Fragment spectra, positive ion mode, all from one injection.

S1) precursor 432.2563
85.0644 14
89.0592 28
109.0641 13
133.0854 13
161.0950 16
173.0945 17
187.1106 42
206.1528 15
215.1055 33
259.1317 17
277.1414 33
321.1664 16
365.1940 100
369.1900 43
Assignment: C21H38NO8+; most likely C21H34O8 as [M+NH4]+. No structure assigned. Retention time: 388 s.
Peak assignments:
  m/z 365.1940 C20H29O6+ (loss of CH9NO2)
  m/z 215.1055 C14H15O2+
  m/z 206.1528 C13H20NO+
  m/z 187.1106 C13H15O+
  m/z 173.0945 C12H13O+
  m/z 161.0950 C11H13O+
  m/z 133.0854 C6H13O3+
  m/z 109.0641 C7H9O+
  m/z 89.0592 C4H9O2+
  m/z 85.0644 C5H9O+

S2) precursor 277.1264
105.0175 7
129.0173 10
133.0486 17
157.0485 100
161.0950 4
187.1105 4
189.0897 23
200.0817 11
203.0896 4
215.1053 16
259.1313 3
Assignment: Likely Triethyl citrate, CCOC(=O)CC(O)(CC(=O)OCC)C(=O)OCC (C12H20O7, [M+H]+). Retention time: 394 s.
Chance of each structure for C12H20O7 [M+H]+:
  86% Triethyl citrate, CCOC(=O)CC(O)(CC(=O)OCC)C(=O)OCC
  14% other
Peak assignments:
  m/z 203.0896 C9H15O5+ (loss of C3H6O2)
  m/z 157.0485 C7H9O4+ (loss of C5H12O3)
  m/z 133.0486 C5H9O4+ (loss of C7H12O3)
  m/z 129.0173 C5H5O4+ (loss of C7H16O3)
  m/z 105.0175 C3H5O4+ (loss of C9H16O3)

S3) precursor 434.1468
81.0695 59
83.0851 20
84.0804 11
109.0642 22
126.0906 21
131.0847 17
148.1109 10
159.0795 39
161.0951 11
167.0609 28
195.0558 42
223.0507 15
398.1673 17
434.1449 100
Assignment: Small ions: 148.1109 C10H14N+, 131.0847 C10H11+, 126.0906 C7H12NO+, 109.0642 C7H9O+, 84.0804 C5H10N+, 83.0851 C6H11+, 81.0695 C6H9+. No formula scored well. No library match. Retention time: 396 s.

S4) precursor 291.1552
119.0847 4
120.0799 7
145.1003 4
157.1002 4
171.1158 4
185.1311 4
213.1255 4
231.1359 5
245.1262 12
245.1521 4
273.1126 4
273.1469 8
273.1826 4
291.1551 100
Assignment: Small ions: 120.0799 C8H10N+, 119.0847 C9H11+. No formula scored well. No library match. Retention time: 405 s.

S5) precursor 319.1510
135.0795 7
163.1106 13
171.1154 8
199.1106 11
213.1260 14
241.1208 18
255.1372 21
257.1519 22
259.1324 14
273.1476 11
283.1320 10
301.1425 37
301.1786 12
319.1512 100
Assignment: C18H23O5+; most likely C18H22O5 as [M+H]+. No structure assigned. Retention time: 406 s.
Peak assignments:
  m/z 319.1512 C18H23O5+ (precursor)
  m/z 283.1320 C18H19O3+ (loss of 2 H2O)
  m/z 273.1476 C17H21O3+ (loss of CH2O2)
  m/z 257.1519 C17H21O2+ (loss of CH2O3)
  m/z 255.1372 C17H19O2+ (loss of CH2O2 + H2O)
  m/z 241.1208 C16H17O2+ (loss of C2H6O3)
  m/z 213.1260 C15H17O+ (loss of C3H6O4)
  m/z 199.1106 C14H15O+ (loss of C4H8O4)
  m/z 171.1154 C13H15+ (loss of C5H8O5)
  m/z 163.1106 C11H15O+ (loss of C7H8O4)
  m/z 135.0795 C9H11O+ (loss of C9H12O4)

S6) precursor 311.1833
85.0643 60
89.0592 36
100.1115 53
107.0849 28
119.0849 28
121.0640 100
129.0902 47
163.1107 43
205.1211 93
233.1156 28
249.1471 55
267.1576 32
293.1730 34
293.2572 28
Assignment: Best ion formula, uncertain: C17H27O5+. Retention time: 409 s.
Peak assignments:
  m/z 293.1730 C17H25O4+ (loss of H2O)
  m/z 267.1576 C15H23O4+ (loss of C2H4O)
  m/z 249.1471 C15H21O3+ (loss of C2H6O2)
  m/z 233.1156 C14H17O3+ (loss of C3H10O2)
  m/z 205.1211 C13H17O2+ (loss of C4H10O3)
  m/z 163.1107 C11H15O+ (loss of C6H12O4)
  m/z 129.0902 C7H13O2+ (loss of C10H14O3)
  m/z 121.0640 C8H9O+ (loss of C9H18O4)
  m/z 119.0849 C9H11+ (loss of C8H16O5)
  m/z 107.0849 C8H11+
  m/z 85.0643 C5H9O+

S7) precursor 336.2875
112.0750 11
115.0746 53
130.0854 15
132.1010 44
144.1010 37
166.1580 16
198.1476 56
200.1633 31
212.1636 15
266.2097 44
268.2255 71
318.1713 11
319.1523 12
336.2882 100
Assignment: C21H38NO2+; most likely C21H37NO2 as [M+H]+. No structure assigned. Retention time: 409 s.
Peak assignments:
  m/z 336.2882 C21H38NO2+ (precursor)
  m/z 268.2255 C16H30NO2+ (loss of C5H8)
  m/z 266.2097 C16H28NO2+ (loss of C5H10)
  m/z 212.1636 C12H22NO2+ (loss of C9H16)
  m/z 200.1633 C11H22NO2+ (loss of C10H16)
  m/z 198.1476 C11H20NO2+ (loss of C10H18)
  m/z 166.1580 C11H20N+ (loss of C10H18O2)
  m/z 144.1010 C7H14NO2+ (loss of C14H24)
  m/z 132.1010 C6H14NO2+
  m/z 130.0854 C6H12NO2+
  m/z 115.0746 C6H11O2+
  m/z 112.0750 C6H10NO+

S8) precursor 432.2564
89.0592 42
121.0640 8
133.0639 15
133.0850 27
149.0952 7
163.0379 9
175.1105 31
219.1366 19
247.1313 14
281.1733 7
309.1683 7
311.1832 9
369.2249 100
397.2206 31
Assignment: C21H38NO8+; most likely C21H34O8 as [M+NH4]+. No structure assigned. Retention time: 411 s.
Peak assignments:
  m/z 397.2206 C21H33O7+ (loss of H2O + NH3)
  m/z 369.2249 C20H33O6+ (loss of CH5NO2)
  m/z 311.1832 C17H27O5+ (loss of C4H11NO3)
  m/z 281.1733 C16H25O4+ (loss of C5H13NO4)
  m/z 219.1366 C14H19O2+
  m/z 175.1105 C12H15O+
  m/z 163.0379 C9H7O3+
  m/z 149.0952 C10H13O+
  m/z 133.0850 C6H13O3+
  m/z 133.0639 C9H9O+
  m/z 121.0640 C8H9O+
  m/z 89.0592 C4H9O2+

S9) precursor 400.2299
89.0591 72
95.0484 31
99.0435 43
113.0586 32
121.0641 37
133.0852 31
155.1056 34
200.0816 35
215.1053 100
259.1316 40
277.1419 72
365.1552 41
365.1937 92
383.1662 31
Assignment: Best ion formula, uncertain: C20H34NO7+. Retention time: 414 s.
Peak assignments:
  m/z 365.1937 C20H29O6+ (loss of H2O + NH3)
  m/z 215.1053 C14H15O2+ (loss of C6H19NO5)
  m/z 200.0816 C13H12O2+•
  m/z 155.1056 C9H15O2+
  m/z 133.0852 C6H13O3+
  m/z 121.0641 C8H9O+
  m/z 113.0586 C6H9O2+
  m/z 99.0435 C5H7O2+
  m/z 95.0484 C6H7O+
  m/z 89.0591 C4H9O2+

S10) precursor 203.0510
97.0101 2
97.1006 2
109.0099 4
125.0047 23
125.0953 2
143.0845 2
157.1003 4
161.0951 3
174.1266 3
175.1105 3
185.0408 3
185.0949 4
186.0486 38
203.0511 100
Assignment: Tentatively Diphenylsulfoxide, [O-][S+](c1ccccc1)c1ccccc1 or a related isomer (C12H10OS, [M+H]+). Retention time: 414 s.
Chance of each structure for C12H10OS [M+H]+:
  40% Diphenylsulfoxide, [O-][S+](c1ccccc1)c1ccccc1
  3% C=[S+]([O-])(C1=C=CC=C1)c1ccccc1 (in silico)
  57% other
Peak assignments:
  m/z 203.0511 C12H11OS+ (precursor)
  m/z 186.0486 C12H10S+•
  m/z 185.0408 C12H9S+ (loss of H2O)
  m/z 143.0845 C11H11+ (loss of COS)
  m/z 125.0047 C6H5OS+ (loss of C6H6)
  m/z 109.0099 C6H5S+ (loss of C6H6O)
  m/z 97.0101 C5H5S+ (loss of C7H6O)

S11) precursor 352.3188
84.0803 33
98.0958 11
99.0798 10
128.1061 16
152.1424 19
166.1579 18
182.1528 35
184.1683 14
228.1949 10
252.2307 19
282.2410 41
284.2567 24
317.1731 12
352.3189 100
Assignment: Best ion formula, uncertain: C22H42NO2+. Retention time: 417 s.
Peak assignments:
  m/z 352.3189 C22H42NO2+ (precursor)
  m/z 284.2567 C17H34NO2+ (loss of C5H8)
  m/z 282.2410 C17H32NO2+ (loss of C5H10)
  m/z 252.2307 C16H30NO+ (loss of C6H12O)
  m/z 228.1949 C13H26NO2+ (loss of C9H16)
  m/z 184.1683 C11H22NO+ (loss of C11H20O)
  m/z 182.1528 C11H20NO+ (loss of C11H22O)
  m/z 166.1579 C11H20N+ (loss of C11H22O2)
  m/z 152.1424 C10H18N+
  m/z 128.1061 C7H14NO+
  m/z 99.0798 C6H11O+
  m/z 98.0958 C6H12N+
  m/z 84.0803 C5H10N+

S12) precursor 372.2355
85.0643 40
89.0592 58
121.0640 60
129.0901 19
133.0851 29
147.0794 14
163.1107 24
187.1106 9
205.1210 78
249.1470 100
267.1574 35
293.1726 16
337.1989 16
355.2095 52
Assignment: C19H34NO6+; most likely C19H30O6 as [M+NH4]+. No structure assigned. Retention time: 418 s.
Peak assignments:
  m/z 355.2095 C19H31O6+ (loss of NH3)
  m/z 337.1989 C19H29O5+ (loss of H2O + NH3)
  m/z 293.1726 C17H25O4+ (loss of C2H9NO2)
  m/z 267.1574 C15H23O4+ (loss of C4H11NO2)
  m/z 187.1106 C13H15O+ (loss of C6H19NO5)
  m/z 163.1107 C11H15O+
  m/z 147.0794 C10H11O+
  m/z 133.0851 C6H13O3+
  m/z 129.0901 C7H13O2+
  m/z 121.0640 C8H9O+
  m/z 89.0592 C4H9O2+
  m/z 85.0643 C5H9O+

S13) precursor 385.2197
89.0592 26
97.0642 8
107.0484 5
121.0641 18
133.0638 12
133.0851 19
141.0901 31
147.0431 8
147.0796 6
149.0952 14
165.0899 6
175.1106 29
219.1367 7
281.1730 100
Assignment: C20H33O7+; most likely C20H32O7 as [M+H]+. No structure assigned. Retention time: 423 s.
Peak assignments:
  m/z 281.1730 C16H25O4+ (loss of C4H8O3)
  m/z 219.1367 C14H19O2+ (loss of C6H14O5)
  m/z 175.1106 C12H15O+
  m/z 165.0899 C10H13O2+
  m/z 149.0952 C10H13O+
  m/z 147.0796 C10H11O+
  m/z 147.0431 C9H7O2+
  m/z 141.0901 C8H13O2+
  m/z 133.0851 C6H13O3+
  m/z 133.0638 C9H9O+
  m/z 121.0641 C8H9O+
  m/z 107.0484 C7H7O+
  m/z 97.0642 C6H9O+
  m/z 89.0592 C4H9O2+

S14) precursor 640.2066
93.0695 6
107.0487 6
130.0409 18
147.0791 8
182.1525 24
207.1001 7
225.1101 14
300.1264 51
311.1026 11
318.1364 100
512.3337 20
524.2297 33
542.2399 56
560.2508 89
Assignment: Precursor loses SO3 to 560.2508. Small ions: 147.0791 C10H11O+, 107.0487 C7H7O+, 93.0695 C7H9+. No formula scored well. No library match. Retention time: 429 s.

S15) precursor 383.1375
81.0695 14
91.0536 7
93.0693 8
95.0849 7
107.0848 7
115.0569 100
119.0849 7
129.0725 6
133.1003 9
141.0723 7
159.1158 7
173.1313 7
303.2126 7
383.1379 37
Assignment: Small ions: 173.1313 C13H17+, 159.1158 C12H15+, 133.1003 C10H13+, 119.0849 C9H11+, 107.0848 C8H11+, 95.0849 C7H11+, 93.0693 C7H9+, 91.0536 C7H7+, 81.0695 C6H9+. No formula scored well. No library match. Retention time: 429 s.

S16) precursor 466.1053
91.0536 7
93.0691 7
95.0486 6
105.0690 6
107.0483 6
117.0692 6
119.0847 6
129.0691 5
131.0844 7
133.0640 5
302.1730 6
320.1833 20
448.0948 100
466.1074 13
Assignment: Precursor loses H2O to 448.0948. Small ions: 131.0844 C10H11+, 129.0691 C10H9+, 119.0847 C9H11+, 117.0692 C9H9+, 107.0483 C7H7O+, 105.0690 C8H9+, 95.0486 C6H7O+, 93.0691 C7H9+, 91.0536 C7H7+. Candidate ion formulas, none certain: C22H25ClNO6S+ (92% of fragment height). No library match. Retention time: 440 s.

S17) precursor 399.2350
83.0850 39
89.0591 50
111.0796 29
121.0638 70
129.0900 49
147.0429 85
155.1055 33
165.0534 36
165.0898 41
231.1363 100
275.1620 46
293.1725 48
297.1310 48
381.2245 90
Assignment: C21H35O7+; most likely C21H34O7 as [M+H]+. No structure assigned. Retention time: 442 s.
Peak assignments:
  m/z 381.2245 C21H33O6+ (loss of H2O)
  m/z 297.1310 C15H21O6+ (loss of C6H14O)
  m/z 293.1725 C17H25O4+ (loss of C4H10O3)
  m/z 165.0898 C10H13O2+
  m/z 165.0534 C9H9O3+
  m/z 155.1055 C9H15O2+
  m/z 147.0429 C9H7O2+
  m/z 129.0900 C7H13O2+
  m/z 121.0638 C8H9O+
  m/z 111.0796 C7H11O+
  m/z 89.0591 C4H9O2+
  m/z 83.0850 C6H11+

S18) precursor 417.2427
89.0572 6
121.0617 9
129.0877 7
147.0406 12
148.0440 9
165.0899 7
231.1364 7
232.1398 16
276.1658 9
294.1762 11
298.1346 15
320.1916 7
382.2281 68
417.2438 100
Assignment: Best ion formula, uncertain: C19H38NaO8+. This ion alone may not settle the call. Retention time: 446 s.

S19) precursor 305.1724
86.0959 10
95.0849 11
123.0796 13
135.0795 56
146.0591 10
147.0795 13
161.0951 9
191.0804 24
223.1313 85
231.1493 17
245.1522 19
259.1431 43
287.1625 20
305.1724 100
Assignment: Precursor loses H2O to 287.1625, C2H4O2 to 245.1522. Small ions: 135.0795 C9H11O+, 123.0796 C8H11O+, 95.0849 C7H11+, 86.0959 C5H12N+. No formula scored well. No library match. Retention time: 450 s.

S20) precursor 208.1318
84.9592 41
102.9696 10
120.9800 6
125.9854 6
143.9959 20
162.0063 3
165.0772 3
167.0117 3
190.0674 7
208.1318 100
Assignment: Best ion formula, uncertain: C12H18NO2+. Retention time: 463 s.

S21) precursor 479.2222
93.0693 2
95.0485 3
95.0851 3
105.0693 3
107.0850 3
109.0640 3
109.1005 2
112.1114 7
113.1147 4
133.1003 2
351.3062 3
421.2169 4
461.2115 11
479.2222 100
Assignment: Best ion formula, uncertain: C23H36NaO9+. This ion alone may not settle the call. Retention time: 464 s.
Peak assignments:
  m/z 479.2222 C23H36NaO9+ (precursor)
  m/z 461.2115 C23H34NaO8+ (loss of H2O)
  m/z 421.2169 C21H34NaO7+ (loss of C2H2O2)
  m/z 133.1003 C10H13+
  m/z 109.1005 C8H13+
  m/z 109.0640 C7H9O+
  m/z 107.0850 C8H11+
  m/z 105.0693 C8H9+
  m/z 95.0851 C7H11+
  m/z 95.0485 C6H7O+
  m/z 93.0693 C7H9+

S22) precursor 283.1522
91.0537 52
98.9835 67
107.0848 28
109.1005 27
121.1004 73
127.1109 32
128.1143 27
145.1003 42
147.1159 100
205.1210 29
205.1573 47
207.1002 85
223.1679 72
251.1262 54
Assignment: C15H23O5+; most likely C15H22O5 as [M+H]+. No structure assigned. Retention time: 481 s.
Peak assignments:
  m/z 251.1262 C14H19O4+ (loss of CH4O)
  m/z 207.1002 C12H15O3+ (loss of C3H8O2)
  m/z 205.1573 C14H21O+ (loss of CH2O4)
  m/z 205.1210 C13H17O2+ (loss of C2H6O3)
  m/z 147.1159 C11H15+ (loss of C4H8O5)
  m/z 145.1003 C11H13+ (loss of C4H10O5)
  m/z 127.1109 C8H15O+ (loss of C7H8O4)
  m/z 121.1004 C9H13+ (loss of C6H10O5)
  m/z 109.1005 C8H13+ (loss of C7H10O5)
  m/z 107.0848 C8H11+ (loss of C7H12O5)
  m/z 91.0537 C7H7+ (loss of C8H16O5)

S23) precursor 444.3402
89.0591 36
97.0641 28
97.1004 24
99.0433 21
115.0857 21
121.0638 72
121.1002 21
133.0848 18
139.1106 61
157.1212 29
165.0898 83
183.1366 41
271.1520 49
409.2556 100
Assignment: Small ions: 157.1212 C9H17O2+, 139.1106 C9H15O+, 133.0848 C6H13O3+, 121.1002 C9H13+, 121.0638 C8H9O+, 115.0857 C5H11N2O+, 99.0433 C5H7O2+, 97.1004 C7H13+, 97.0641 C6H9O+, 89.0591 C4H9O2+. No formula scored well. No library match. Retention time: 497 s.

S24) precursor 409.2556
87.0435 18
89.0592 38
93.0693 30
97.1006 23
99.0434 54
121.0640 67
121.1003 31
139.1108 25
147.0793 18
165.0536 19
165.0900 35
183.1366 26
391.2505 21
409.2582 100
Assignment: C23H37O6+; most likely C23H36O6 as [M+H]+. No structure assigned. Retention time: 498 s.
Peak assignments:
  m/z 409.2582 C23H37O6+ (precursor)
  m/z 183.1366 C11H19O2+
  m/z 165.0900 C10H13O2+
  m/z 165.0536 C9H9O3+
  m/z 147.0793 C10H11O+
  m/z 139.1108 C9H15O+
  m/z 121.1003 C9H13+
  m/z 121.0640 C8H9O+
  m/z 99.0434 C5H7O2+
  m/z 97.1006 C7H13+
  m/z 93.0693 C7H9+
  m/z 87.0435 C4H7O2+

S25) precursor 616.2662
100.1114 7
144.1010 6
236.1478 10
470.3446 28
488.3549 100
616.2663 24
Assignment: Small ions: 144.1010 C7H14NO2+, 100.1114 C6H14N+. No formula scored well. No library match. Retention time: 509 s.

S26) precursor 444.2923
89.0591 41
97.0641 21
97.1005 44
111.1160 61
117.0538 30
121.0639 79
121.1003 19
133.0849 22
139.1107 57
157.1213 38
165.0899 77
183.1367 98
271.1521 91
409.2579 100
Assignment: C23H42NO7+; most likely C23H38O7 as [M+NH4]+. No structure assigned. Retention time: 515 s.
Peak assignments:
  m/z 271.1521 C14H23O5+ (loss of C9H19NO2)
  m/z 183.1367 C11H19O2+
  m/z 165.0899 C10H13O2+
  m/z 157.1213 C9H17O2+
  m/z 139.1107 C9H15O+
  m/z 133.0849 C6H13O3+
  m/z 121.1003 C9H13+
  m/z 121.0639 C8H9O+
  m/z 117.0538 C5H9O3+
  m/z 111.1160 C8H15+
  m/z 97.1005 C7H13+
  m/z 97.0641 C6H9O+
  m/z 89.0591 C4H9O2+

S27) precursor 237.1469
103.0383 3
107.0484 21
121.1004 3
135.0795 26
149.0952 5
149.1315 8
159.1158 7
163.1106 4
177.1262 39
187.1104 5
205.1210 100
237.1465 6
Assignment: C14H21O3+; most likely C14H20O3 as [M+H]+. No structure assigned. Retention time: 534 s.
Peak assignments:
  m/z 237.1465 C14H21O3+ (precursor)
  m/z 205.1210 C13H17O2+ (loss of CH4O)
  m/z 187.1104 C13H15O+ (loss of CH6O2)
  m/z 177.1262 C12H17O+ (loss of C2H4O2)
  m/z 159.1158 C12H15+ (loss of C2H6O3)
  m/z 149.1315 C11H17+ (loss of C3H4O3)
  m/z 149.0952 C10H13O+ (loss of C4H8O2)
  m/z 135.0795 C9H11O+ (loss of C5H10O2)
  m/z 107.0484 C7H7O+ (loss of C7H14O2)

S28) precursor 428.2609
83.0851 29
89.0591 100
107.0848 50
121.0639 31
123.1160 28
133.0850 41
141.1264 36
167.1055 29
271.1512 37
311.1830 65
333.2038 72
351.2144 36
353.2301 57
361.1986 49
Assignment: C22H38NO7+; most likely C22H34O7 as [M+NH4]+. No structure assigned. Retention time: 553 s.
Peak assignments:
  m/z 361.1986 C21H29O5+ (loss of CH9NO2)
  m/z 353.2301 C20H33O5+ (loss of C2H5NO2)
  m/z 351.2144 C20H31O5+ (loss of C2H7NO2)
  m/z 333.2038 C20H29O4+ (loss of C2H9NO3)
  m/z 311.1830 C17H27O5+ (loss of C5H11NO2)
  m/z 167.1055 C10H15O2+
  m/z 141.1264 C9H17O+
  m/z 133.0850 C6H13O3+
  m/z 123.1160 C9H15+
  m/z 121.0639 C8H9O+
  m/z 107.0848 C8H11+
  m/z 89.0591 C4H9O2+
  m/z 83.0851 C6H11+

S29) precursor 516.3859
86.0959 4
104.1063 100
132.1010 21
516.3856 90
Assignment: Best ion formula, uncertain: C28H54NO7+. Retention time: 589 s.
Peak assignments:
  m/z 516.3856 C28H54NO7+ (precursor)
  m/z 132.1010 C6H14NO2+
  m/z 104.1063 C5H14NO+

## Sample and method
Source given for the study: environmental samples
Instrument: Q Exactive
Preparation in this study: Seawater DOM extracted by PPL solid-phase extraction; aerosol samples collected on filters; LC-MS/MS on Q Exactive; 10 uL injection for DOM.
Bloom: 3
Extract: PPL solid-phase extraction
Material: seawater dissolved organic matter
Setting: BEAST 2018 mesocosm experiment
Project: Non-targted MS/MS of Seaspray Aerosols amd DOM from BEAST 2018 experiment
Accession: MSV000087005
